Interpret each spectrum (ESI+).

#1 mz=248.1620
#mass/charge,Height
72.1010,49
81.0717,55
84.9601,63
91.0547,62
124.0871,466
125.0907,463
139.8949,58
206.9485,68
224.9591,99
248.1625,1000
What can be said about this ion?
Best ion formula, uncertain: C13H23NNaO2+. This ion alone may not settle the call. RT 5.1 min.

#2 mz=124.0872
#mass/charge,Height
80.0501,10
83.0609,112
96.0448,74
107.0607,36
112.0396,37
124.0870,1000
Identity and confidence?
Composition C6H10N3+; not identified further. A better scan would help confirm this. RT 4.4 min.
Assigned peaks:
80.0501 C5H6N+ loss of CH4N2
83.0609 C4H7N2+ loss of C2H3N
107.0607 C6H7N2+ loss of NH3
124.0870 precursor

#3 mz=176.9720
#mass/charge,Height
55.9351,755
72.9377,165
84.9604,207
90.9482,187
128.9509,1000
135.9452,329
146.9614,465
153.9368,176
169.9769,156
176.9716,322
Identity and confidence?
Reads as inorganic or metal-containing ion. RT 4.8 min.

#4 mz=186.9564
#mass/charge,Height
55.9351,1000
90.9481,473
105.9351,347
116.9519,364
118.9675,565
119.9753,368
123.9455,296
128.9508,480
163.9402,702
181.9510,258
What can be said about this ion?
Reads as inorganic or metal-containing ion. RT 4.7 min.

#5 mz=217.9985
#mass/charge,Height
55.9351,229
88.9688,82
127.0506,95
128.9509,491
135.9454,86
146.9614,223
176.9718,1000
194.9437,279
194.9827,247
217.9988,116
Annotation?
Reads as inorganic or metal-containing ion. RT 4.4 min.

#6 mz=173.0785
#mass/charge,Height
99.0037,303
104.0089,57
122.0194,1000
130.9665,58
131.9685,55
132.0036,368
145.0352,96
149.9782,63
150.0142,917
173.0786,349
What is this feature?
Composition C6H14NaO4+; not identified further. This ion alone may not settle the call. Some main peaks are unassigned, so the spectrum may be mixed. RT 4.9 min.

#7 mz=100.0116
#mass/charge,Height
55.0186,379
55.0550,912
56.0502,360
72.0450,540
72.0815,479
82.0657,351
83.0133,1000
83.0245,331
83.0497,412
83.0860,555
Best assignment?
No annotation. RT 4.3 min.

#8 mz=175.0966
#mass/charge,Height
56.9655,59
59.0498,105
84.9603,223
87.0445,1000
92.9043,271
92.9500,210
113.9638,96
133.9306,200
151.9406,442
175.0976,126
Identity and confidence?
Best ion formula, uncertain: C8H15O4+. Some main peaks are unassigned, so the spectrum may be mixed. RT 5.1 min.

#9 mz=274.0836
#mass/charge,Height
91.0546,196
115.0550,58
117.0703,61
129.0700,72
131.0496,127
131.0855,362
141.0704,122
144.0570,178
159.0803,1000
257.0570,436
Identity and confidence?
Best ion formula, uncertain: C11H17NO5P+. RT 4.7 min.
Assigned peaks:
91.0546 C7H7+
115.0550 C9H7+
117.0703 C9H9+
129.0700 C10H9+
131.0496 C9H7O+
131.0855 C10H11+
141.0704 C11H9+
257.0570 C11H14O5P+ loss of NH3

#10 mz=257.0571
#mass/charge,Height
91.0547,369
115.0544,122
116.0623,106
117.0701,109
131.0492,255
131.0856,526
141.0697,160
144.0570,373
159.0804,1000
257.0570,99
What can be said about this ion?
Best ion formula, uncertain: C11H14O5P+. RT 4.7 min.
Assigned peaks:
91.0547 C7H7+
115.0544 C9H7+
116.0623 C9H8+•
117.0701 C9H9+
131.0492 C9H7O+
131.0856 C10H11+
141.0697 C11H9+
144.0570 C10H8O+•
159.0804 C11H11O+ loss of H3PO4
257.0570 precursor

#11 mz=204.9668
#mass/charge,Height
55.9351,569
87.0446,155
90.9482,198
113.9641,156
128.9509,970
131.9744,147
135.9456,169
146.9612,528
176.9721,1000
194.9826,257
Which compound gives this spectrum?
Reads as inorganic or metal-containing ion. RT 4.8 min.

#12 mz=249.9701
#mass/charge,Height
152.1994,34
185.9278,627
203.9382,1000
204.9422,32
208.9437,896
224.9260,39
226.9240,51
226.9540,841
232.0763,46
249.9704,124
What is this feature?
Reads as inorganic or metal-containing ion. RT 4.7 min.

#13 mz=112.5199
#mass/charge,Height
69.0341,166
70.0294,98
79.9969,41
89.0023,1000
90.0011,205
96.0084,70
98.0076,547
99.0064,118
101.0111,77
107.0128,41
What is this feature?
Not annotated. RT 5.0 min.

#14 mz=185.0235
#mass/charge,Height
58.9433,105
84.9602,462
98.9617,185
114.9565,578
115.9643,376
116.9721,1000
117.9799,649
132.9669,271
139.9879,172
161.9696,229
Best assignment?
Reads as inorganic or metal-containing ion. RT 4.6 min.

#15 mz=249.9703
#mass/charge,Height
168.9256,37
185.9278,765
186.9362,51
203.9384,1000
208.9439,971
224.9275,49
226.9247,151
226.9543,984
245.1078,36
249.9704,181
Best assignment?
Reads as inorganic or metal-containing ion. RT 4.4 min.

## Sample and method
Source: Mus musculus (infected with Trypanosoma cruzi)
Mass spectrometer: Q Exactive
Sample metadata: method: polar C18, positive mode, Q Exactive; extract: methanol (100%); run type: standard; material: blood plasma
Dataset: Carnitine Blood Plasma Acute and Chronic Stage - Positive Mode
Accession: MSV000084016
